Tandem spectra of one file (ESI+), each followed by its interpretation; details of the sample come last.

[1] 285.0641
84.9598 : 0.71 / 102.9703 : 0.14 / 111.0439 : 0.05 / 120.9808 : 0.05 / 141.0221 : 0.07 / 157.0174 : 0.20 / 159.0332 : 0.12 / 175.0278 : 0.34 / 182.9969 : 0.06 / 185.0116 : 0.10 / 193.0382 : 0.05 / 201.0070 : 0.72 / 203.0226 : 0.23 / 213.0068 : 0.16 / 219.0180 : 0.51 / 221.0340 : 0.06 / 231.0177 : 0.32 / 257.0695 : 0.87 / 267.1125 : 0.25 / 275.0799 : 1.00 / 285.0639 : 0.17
Reads as calcium adduct ion (CaC11H17O6+). RT 7.0 min.

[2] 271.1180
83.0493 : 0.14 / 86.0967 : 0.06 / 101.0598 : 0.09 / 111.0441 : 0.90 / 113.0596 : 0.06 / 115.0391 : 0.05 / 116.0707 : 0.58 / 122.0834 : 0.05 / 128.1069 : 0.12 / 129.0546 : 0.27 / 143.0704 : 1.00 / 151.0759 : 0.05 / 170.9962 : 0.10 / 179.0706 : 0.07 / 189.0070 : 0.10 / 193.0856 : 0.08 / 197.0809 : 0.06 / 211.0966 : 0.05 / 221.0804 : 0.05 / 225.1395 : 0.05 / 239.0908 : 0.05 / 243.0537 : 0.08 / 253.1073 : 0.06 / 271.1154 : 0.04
Ion formula probably C13H19O6+. RT 7.1 min.
Peak assignments: 83.0493 C5H7O+ (C8H12O5 lost); 101.0598 C5H9O2+ (C8H10O4 lost); 111.0441 C6H7O2+ (C7H12O4 lost); 113.0596 C6H9O2+ (C7H10O4 lost); 115.0391 C5H7O3+ (C8H12O3 lost); 129.0546 C6H9O3+ (C7H10O3 lost); 143.0704 C7H11O3+ (C6H8O3 lost); 151.0759 C9H11O2+ (C4H8O4 lost); 179.0706 C10H11O3+ (C3H8O3 lost); 193.0856 C11H13O3+ (C2H6O3 lost); 197.0809 C10H13O4+ (C3H6O2 lost); 211.0966 C11H15O4+ (C2H4O2 lost); 221.0804 C12H13O4+ (CH6O2 lost); 239.0908 C12H15O5+ (CH4O lost); 253.1073 C13H17O5+ (H2O lost); 271.1154 precursor

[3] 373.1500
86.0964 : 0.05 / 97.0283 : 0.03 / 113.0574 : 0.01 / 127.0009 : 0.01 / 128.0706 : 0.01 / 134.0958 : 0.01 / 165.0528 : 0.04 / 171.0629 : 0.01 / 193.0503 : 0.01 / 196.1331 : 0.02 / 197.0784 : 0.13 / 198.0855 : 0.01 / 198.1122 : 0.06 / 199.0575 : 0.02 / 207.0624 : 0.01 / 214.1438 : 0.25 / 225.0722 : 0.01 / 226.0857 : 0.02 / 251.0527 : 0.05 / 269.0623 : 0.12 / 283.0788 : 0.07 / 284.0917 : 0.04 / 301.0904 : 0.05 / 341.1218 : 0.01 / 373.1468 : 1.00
Ion formula probably C16H22N4NaO5+. RT 7.1 min.
Peak assignments: 86.0964 C5H12N+; 97.0283 C5H5O2+; 113.0574 C4H10NaO2+; 128.0706 C6H10NO2+; 134.0958 C9H12N+; 165.0528 C7H10NaO3+; 171.0629 C6H12NaO4+; 196.1331 C11H18NO2+ (C5H4N3NaO3 lost); 197.0784 C8H14NaO4+ (C8H8N4O lost); 198.0855 C6H13N3NaO3+ (C10H9NO2 lost); 198.1122 C10H16NO3+ (C6H6N3NaO2 lost); 199.0575 C7H12NaO5+ (C9H10N4 lost); 207.0624 C9H12NaO4+ (C7H10N4O lost); 214.1438 C11H20NO3+ (C5H2N3NaO2 lost); 226.0857 C14H12NO2+ (C2H10N3NaO3 lost); 283.0788 C12H12N4NaO3+ (C4H10O2 lost); 301.0904 C12H14N4NaO4+ (C4H8O lost); 341.1218 C15H18N4NaO4+ (CH4O lost); 373.1468 precursor

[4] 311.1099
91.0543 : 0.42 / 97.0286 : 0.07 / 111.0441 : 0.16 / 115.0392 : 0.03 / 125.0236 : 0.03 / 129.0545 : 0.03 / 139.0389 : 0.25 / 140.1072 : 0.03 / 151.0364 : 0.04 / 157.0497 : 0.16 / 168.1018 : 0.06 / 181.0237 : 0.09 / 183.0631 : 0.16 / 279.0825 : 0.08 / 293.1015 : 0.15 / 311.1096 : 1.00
Likely formula C13H20O7 ([M+Na]+, ion C13H20NaO7+). Another ion of the same compound would help confirm this. RT 7.1 min.
Peak assignments: 91.0543 C7H7+; 97.0286 C5H5O2+; 111.0441 C6H7O2+; 115.0392 C5H7O3+ (C8H13NaO4 lost); 125.0236 C6H5O3+ (C7H15NaO4 lost); 129.0545 C6H9O3+ (C7H11NaO4 lost); 139.0389 C7H7O3+ (C6H13NaO4 lost); 151.0364 C6H8NaO3+ (C7H12O4 lost); 157.0497 C7H9O4+ (C6H11NaO3 lost); 183.0631 C7H12NaO4+ (C6H8O3 lost); 279.0825 C12H16NaO6+ (CH4O lost); 311.1096 precursor

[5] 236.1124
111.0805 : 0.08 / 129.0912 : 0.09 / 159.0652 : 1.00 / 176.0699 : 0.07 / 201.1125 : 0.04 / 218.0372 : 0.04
[M+NH4]+ of C9H14O6; probably triacetin, CC(=O)OCC(COC(C)=O)OC(C)=O or a near isomer. RT 7.1 min.
Peak assignments: 111.0805 C7H11O+ (C2H7NO5 lost); 129.0912 C7H13O2+ (C2H5NO4 lost); 159.0652 C7H11O4+ (C2H7NO2 lost)
Candidates for C9H14O6 [M+NH4]+, with the chance of each: triacetin, CC(=O)OCC(COC(C)=O)OC(C)=O (43%); none of these (57%)

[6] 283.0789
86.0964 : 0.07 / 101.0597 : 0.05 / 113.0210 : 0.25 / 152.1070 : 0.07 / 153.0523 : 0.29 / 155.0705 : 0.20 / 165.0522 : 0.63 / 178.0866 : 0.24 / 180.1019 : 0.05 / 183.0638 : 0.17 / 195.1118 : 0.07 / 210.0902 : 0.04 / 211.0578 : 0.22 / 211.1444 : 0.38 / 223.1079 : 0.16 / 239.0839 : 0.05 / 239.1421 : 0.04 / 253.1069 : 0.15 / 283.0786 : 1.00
Small ions: 155.0705 C8H11O3+. Formula: undetermined. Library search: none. RT 7.1 min.

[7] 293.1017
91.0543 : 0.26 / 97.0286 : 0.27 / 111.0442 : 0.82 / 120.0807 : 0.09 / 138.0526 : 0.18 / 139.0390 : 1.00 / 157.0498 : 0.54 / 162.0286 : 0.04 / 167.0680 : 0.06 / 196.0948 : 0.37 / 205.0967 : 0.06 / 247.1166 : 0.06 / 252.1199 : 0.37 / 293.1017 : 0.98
Small ions: 120.0807 C8H10N+, 111.0442 C6H7O2+, 97.0286 C5H5O2+, 91.0543 C7H7+. Often a marker: 91.0543 (benzyl or tropylium); isomers are possible. Formula: undetermined. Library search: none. RT 7.1 min.

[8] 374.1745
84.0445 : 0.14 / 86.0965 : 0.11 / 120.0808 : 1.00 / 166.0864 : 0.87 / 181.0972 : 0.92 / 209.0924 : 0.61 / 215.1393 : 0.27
Small ions: 120.0808 C8H10N+, 86.0965 C5H12N+, 84.0445 C4H6NO+. Often a marker: 120.0808 (phenylalanine immonium); isomers are possible. Ranked ion formulas (unconfirmed): C16H28N3O5S+ 0.48. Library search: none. RT 7.1 min.

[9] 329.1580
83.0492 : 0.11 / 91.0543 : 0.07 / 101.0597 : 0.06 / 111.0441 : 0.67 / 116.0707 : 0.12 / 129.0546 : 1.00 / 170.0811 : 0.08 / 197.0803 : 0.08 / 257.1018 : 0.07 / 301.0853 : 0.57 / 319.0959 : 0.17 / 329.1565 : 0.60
Small ions: 116.0707 C5H10NO2+, 91.0543 C7H7+, 83.0492 C5H7O+. Formula: undetermined. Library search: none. RT 7.1 min.

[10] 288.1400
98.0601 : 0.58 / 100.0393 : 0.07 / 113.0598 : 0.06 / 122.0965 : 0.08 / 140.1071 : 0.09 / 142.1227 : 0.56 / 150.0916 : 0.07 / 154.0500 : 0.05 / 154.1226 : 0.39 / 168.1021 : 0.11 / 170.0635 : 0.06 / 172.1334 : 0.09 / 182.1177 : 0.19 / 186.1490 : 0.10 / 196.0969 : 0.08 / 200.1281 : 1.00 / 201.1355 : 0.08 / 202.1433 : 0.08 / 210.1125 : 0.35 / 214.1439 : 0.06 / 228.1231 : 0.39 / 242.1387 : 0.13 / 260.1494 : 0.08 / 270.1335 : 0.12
Small ions: 172.1334 C9H18NO2+, 150.0916 C9H12NO+, 122.0965 C8H12N+. Formula: undetermined. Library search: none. RT 7.2 min.

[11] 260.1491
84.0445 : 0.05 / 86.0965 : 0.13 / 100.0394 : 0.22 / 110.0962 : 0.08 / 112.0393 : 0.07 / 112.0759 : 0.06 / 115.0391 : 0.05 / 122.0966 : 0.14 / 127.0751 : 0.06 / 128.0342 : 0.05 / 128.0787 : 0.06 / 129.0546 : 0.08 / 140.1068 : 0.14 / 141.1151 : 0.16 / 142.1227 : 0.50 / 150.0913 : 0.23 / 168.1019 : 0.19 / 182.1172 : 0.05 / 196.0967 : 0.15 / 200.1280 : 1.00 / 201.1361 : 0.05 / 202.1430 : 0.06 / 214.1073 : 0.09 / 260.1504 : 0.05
Likely formula C12H21NO5 ([M+H]+, ion C12H22NO5+). Class: Carboxylic acids and derivatives. RT 7.2 min.
Peak assignments: 84.0445 C4H6NO+ (C8H16O4 lost); 86.0965 C5H12N+ (C7H10O5 lost); 100.0394 C4H6NO2+ (C8H16O3 lost); 110.0962 C7H12N+ (C5H10O5 lost); 112.0393 C5H6NO2+ (C7H16O3 lost); 112.0759 C6H10NO+ (C6H12O4 lost); 115.0391 C5H7O3+ (C7H15NO2 lost); 122.0966 C8H12N+ (C4H10O5 lost); 127.0751 C7H11O2+ (C5H11NO3 lost); 128.0342 C5H6NO3+ (C7H16O2 lost); 129.0546 C6H9O3+ (C6H13NO2 lost); 140.1068 C8H14NO+ (C4H8O4 lost); 142.1227 C8H16NO+ (C4H6O4 lost); 150.0913 C9H12NO+ (C3H10O4 lost); 168.1019 C9H14NO2+ (C3H8O3 lost); 182.1172 C10H16NO2+ (C2H6O3 lost); 196.0967 C10H14NO3+ (C2H8O2 lost); 200.1280 C10H18NO3+ (C2H4O2 lost); 202.1430 C10H20NO3+ (C2H2O2 lost); 214.1073 C10H16NO4+ (C2H6O lost); 260.1504 precursor

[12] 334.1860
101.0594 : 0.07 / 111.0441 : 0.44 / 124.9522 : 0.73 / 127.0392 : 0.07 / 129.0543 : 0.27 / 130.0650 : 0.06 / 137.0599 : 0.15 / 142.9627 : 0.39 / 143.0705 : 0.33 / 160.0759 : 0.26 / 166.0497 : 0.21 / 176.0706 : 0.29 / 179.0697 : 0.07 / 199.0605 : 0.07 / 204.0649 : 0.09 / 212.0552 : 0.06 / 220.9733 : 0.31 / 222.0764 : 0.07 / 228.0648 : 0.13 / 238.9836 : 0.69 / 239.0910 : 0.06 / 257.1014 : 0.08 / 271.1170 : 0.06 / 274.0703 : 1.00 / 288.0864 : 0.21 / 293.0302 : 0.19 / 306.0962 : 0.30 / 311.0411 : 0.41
Reads as calcium adduct ion (CaC10H31N4O4Na+). RT 7.2 min.

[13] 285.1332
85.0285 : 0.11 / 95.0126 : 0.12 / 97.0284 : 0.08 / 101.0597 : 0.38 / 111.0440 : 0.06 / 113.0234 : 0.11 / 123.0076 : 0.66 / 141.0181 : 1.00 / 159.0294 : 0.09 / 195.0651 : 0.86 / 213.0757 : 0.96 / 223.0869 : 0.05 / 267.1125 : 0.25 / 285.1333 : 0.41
Ion formula probably C14H21O6+. RT 7.3 min.
Peak assignments: 85.0285 C4H5O2+; 95.0126 C5H3O2+ (C9H18O4 lost); 97.0284 C5H5O2+ (C9H16O4 lost); 101.0597 C5H9O2+ (C9H12O4 lost); 111.0440 C6H7O2+ (C8H14O4 lost); 113.0234 C5H5O3+ (C9H16O3 lost); 141.0181 C6H5O4+ (C8H16O2 lost); 159.0294 C6H7O5+ (C8H14O lost); 195.0651 C10H11O4+ (C4H10O2 lost); 213.0757 C10H13O5+ (C4H8O lost); 285.1333 precursor

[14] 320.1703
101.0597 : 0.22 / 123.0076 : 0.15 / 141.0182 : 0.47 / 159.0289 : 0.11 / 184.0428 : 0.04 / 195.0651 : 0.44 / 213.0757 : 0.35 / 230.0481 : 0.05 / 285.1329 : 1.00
Ion formula probably C14H26NO7+. RT 7.3 min.
Peak assignments: 101.0597 C5H9O2+; 141.0182 C6H5O4+ (C8H21NO3 lost); 159.0289 C6H7O5+ (C8H19NO2 lost); 285.1329 C14H21O6+ (H2O + NH3 lost)

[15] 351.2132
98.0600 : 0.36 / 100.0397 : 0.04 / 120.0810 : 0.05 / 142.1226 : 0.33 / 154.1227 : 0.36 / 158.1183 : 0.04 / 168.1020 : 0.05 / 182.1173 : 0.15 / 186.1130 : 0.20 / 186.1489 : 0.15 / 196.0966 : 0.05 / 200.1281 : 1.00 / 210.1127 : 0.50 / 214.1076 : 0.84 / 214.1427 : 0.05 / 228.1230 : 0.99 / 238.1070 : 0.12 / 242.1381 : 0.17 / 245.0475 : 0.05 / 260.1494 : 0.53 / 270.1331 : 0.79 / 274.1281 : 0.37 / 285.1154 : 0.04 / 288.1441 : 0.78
Ion formula probably C15H31N2O7+. Another ion of the same compound would help confirm this. RT 7.3 min.
Peak assignments: 98.0600 C5H8NO+; 100.0397 C4H6NO2+; 120.0810 C8H10N+; 142.1226 C8H16NO+; 154.1227 C9H16NO+ (C6H15NO6 lost); 158.1183 C8H16NO2+ (C7H15NO5 lost); 168.1020 C9H14NO2+ (C6H17NO5 lost); 182.1173 C10H16NO2+ (C5H15NO5 lost); 186.1130 C9H16NO3+ (C6H15NO4 lost); 186.1489 C10H20NO2+ (C5H11NO5 lost); 200.1281 C10H18NO3+ (C5H13NO4 lost); 214.1427 C11H20NO3+ (C4H11NO4 lost); 238.1070 C12H16NO4+ (C3H15NO3 lost); 242.1381 C12H20NO4+ (C3H11NO3 lost); 260.1494 C12H22NO5+ (C3H9NO2 lost); 270.1331 C13H20NO5+ (C2H11NO2 lost); 274.1281 C12H20NO6+ (C3H11NO lost); 288.1441 C13H22NO6+ (C2H9NO lost)

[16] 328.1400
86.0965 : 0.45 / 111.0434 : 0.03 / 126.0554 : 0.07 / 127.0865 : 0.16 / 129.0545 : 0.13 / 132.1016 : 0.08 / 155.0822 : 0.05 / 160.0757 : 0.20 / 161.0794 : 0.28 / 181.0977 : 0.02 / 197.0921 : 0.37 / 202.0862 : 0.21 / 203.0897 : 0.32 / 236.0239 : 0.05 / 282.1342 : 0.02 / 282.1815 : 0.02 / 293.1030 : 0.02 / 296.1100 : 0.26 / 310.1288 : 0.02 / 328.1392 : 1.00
Ion formula probably C15H22NO7+. This scan alone may not settle the call. RT 7.3 min.

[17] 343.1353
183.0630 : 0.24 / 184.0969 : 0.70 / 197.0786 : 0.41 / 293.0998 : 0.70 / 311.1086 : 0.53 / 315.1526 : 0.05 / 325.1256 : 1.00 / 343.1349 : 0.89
Likely formula C14H24O8 ([M+Na]+, ion C14H24NaO8+). This scan alone may not settle the call. RT 7.4 min.
Peak assignments: 183.0630 C7H12NaO4+ (C7H12O4 lost); 197.0786 C8H14NaO4+ (C6H10O4 lost); 311.1086 C13H20NaO7+ (CH4O lost); 325.1256 C14H22NaO7+ (H2O lost); 343.1349 precursor

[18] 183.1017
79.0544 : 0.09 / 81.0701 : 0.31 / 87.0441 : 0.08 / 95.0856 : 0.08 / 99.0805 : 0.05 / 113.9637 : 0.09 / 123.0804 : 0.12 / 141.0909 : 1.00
Likely formula C10H14O3 ([M+H]+, ion C10H15O3+). RT 7.4 min.
Peak assignments: 79.0544 C6H7+ (C4H8O3 lost); 81.0701 C6H9+ (C4H6O3 lost); 87.0441 C4H7O2+ (C6H8O lost); 95.0856 C7H11+ (C3H4O3 lost); 99.0805 C6H11O+ (C4H4O2 lost); 123.0804 C8H11O+ (C2H4O2 lost); 141.0909 C8H13O2+ (C2H2O lost)

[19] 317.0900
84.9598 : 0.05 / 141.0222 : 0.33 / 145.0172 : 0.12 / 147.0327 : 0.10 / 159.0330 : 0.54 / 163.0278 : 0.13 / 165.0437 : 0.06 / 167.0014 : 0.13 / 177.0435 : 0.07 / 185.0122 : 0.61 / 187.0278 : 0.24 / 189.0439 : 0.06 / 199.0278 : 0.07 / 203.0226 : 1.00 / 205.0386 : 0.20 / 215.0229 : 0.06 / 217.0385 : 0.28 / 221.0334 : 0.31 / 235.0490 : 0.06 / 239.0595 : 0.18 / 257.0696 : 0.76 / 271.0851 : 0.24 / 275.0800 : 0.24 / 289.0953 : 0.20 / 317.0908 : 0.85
Likely metal adduct ion. RT 7.4 min.

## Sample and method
Source: Serratia plymuthica
Acquired on: Q-Exactive
Preparation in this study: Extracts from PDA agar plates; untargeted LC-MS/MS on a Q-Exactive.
Medium: PDA agar
Treatment: monoculture
Data set: Fusarium - Serratia Interaction
MassIVE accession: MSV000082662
